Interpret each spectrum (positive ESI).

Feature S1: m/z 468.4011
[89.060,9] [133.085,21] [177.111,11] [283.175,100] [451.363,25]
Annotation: Ranked ion formulas (unconfirmed): C28H54NO4+ (91% of fragment height). Fragments with one fitting formula: 89.060 C4H9O2+. RT 1.7 min.

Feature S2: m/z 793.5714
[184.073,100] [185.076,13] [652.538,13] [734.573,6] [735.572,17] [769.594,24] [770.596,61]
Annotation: Best ion formula, uncertain: C41H82N2O10P+. RT 6.7 min.

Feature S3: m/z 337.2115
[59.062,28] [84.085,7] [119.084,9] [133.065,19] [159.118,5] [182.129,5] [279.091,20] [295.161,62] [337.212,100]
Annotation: Fragments with one fitting formula: 159.118 C12H15+, 59.062 C2H7N2+. RT 1.0 min.

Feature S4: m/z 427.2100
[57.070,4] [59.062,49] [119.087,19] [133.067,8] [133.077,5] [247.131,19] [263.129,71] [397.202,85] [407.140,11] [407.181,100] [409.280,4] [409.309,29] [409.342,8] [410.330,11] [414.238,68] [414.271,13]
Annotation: Ranked ion formulas (unconfirmed): C18H36O9P+ (47% of fragment height). RT 1.0 min.

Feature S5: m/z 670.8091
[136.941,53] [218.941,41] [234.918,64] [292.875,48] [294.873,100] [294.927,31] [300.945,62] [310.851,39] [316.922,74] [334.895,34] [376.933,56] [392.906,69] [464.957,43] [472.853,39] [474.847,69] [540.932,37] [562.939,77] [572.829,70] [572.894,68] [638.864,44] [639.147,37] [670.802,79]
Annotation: Reads as inorganic or metal-containing ion. This scan alone may not settle the call. RT 0.4 min.

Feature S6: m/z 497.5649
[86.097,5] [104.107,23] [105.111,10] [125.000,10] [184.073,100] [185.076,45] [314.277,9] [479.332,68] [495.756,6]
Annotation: Fragments with one fitting formula: 104.107 C5H14NO+, 86.097 C5H12N+. RT 1.6 min.

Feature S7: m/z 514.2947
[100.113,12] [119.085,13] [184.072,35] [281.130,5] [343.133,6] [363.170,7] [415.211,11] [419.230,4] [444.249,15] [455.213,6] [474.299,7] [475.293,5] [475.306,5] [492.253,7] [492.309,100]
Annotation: Best ion formula, uncertain: C24H46NNaO7P+. Another ion of the same compound would help confirm this. RT 1.0 min.

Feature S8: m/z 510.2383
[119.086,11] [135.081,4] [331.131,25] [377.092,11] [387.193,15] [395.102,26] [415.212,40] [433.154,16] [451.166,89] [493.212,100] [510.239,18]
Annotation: Ranked ion formulas (unconfirmed): C31H32N3O4+ (93% of fragment height). Neutral losses: NH3 to 493.212, C3H9N to 451.166. Fragments with one fitting formula: 119.086 C9H11+. RT 0.8 min.

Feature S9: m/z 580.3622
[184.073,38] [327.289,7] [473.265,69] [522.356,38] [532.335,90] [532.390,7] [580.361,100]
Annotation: Ranked ion formulas (unconfirmed): C28H55NO9P+ (91% of fragment height). RT 2.0 min.

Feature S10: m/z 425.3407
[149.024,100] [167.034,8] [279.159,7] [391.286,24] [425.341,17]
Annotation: Best ion formula, uncertain: C29H45O2+. May be an in-source fragment. Much of the strong signal is not assigned to this ion. RT 5.1 min.

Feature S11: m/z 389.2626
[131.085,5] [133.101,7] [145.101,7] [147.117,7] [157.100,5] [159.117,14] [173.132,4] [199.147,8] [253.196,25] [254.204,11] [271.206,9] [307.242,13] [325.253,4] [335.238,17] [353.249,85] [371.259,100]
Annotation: Fragments with one fitting formula: 159.117 C12H15+, 147.117 C11H15+. RT 4.9 min.

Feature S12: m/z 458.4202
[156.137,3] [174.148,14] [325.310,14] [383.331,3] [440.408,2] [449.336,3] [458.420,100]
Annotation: The ion is C27H56NO4+. This scan alone may not settle the call. RT 5.3 min.
Annotated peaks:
  458.420 C27H56NO4+ precursor
  440.408 C27H54NO3+ (loss of H2O)
  325.310 C21H41O2+
  174.148 C9H20NO2+
  156.137 C9H18NO+

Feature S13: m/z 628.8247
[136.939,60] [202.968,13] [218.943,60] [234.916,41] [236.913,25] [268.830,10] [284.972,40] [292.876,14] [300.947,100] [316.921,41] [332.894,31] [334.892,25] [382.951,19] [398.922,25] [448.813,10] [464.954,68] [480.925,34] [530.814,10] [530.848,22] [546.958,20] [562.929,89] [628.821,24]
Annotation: Reads as inorganic or metal-containing ion. This scan alone may not settle the call. RT 0.4 min.

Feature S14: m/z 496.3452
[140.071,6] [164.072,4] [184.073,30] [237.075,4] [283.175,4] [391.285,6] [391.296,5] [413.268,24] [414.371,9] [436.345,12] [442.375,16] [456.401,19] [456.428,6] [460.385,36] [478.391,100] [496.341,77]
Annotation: Best ion formula, uncertain: C24H51NO7P+. This scan alone may not settle the call. Much of the strong signal is not assigned to this ion. RT 3.4 min.

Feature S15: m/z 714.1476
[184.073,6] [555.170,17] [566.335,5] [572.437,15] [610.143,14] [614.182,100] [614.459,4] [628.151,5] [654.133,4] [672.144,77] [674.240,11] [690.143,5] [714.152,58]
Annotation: Ranked ion formulas (unconfirmed): C22H37NO23P+ (61% of fragment height). RT 1.1 min.

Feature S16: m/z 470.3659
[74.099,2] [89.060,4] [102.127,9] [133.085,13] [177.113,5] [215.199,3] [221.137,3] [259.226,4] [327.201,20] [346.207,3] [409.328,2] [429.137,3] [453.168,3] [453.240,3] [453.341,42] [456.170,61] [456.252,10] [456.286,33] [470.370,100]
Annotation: Neutral losses: NH3 to 453.341. Fragments with one fitting formula: 102.127 C6H16N+, 89.060 C4H9O2+. RT 0.9 min.

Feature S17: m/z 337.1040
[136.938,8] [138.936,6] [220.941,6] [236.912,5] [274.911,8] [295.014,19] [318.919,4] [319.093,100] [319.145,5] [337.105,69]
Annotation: Ranked ion formulas (unconfirmed): C15H17N2O7+ (26% of fragment height). Neutral losses: H2O to 319.093. RT 0.5 min.

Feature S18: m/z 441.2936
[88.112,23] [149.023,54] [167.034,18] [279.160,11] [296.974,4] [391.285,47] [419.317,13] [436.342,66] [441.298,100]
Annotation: Likely formula C26H42O4 ([M+Na]+, ion C26H42NaO4+). Another ion of the same compound would help confirm this. RT 5.0 min.
Annotated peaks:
  441.298 C26H42NaO4+ precursor
  279.160 C16H23O4+
  167.034 C8H7O4+
  149.023 C8H5O3+

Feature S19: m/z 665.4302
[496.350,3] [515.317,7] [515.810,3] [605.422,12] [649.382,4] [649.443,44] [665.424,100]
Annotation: Best ion formula, uncertain: C32H66KO11+. Another ion of the same compound would help confirm this. RT 1.6 min.

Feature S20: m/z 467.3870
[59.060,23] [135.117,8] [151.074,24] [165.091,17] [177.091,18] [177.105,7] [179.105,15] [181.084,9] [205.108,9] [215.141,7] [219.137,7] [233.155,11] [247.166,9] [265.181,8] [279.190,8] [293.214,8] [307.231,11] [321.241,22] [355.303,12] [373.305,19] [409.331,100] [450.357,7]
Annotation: Ranked ion formulas (unconfirmed): C27H51N2O4+ (82% of fragment height). Assuming C27H51N2O4+: main product ions: 450.357 C27H48NO4+, 409.331 C25H45O4+, 373.305 C20H41N2O4+, 355.303 C25H39O+, 321.241 C20H33O3+, 293.214 C18H29O3+, 265.181 C16H25O3+, 247.166 C11H23N2O4+, 233.155 C15H21O2+, 219.137 C14H19O2+, 215.141 C15H19O+, 179.105 C11H15O2+, 177.091 C11H13O2+, 165.091 C10H13O2+, 135.117 C10H15+, 59.060 C2H7N2+. RT 2.0 min.

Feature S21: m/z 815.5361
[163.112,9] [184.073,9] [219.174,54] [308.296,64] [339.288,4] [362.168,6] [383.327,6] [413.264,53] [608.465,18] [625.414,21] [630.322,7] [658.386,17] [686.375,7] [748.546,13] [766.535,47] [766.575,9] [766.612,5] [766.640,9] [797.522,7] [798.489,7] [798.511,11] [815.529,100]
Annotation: Neutral losses: NH3 to 798.511, H2O to 797.522. RT 5.1 min.

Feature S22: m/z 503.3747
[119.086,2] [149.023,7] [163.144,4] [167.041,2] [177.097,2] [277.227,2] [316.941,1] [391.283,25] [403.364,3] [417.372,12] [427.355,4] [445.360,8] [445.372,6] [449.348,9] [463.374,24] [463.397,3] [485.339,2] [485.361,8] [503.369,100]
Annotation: Neutral losses: H2O to 485.361, C3H2O3 to 417.372. Fragments with one fitting formula: 119.086 C9H11+. RT 3.4 min.

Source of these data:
Organism: Mus musculus
Sample: material: plasma; time: 10 months; treatment: maternal Western high-fat diet, no BPA
Data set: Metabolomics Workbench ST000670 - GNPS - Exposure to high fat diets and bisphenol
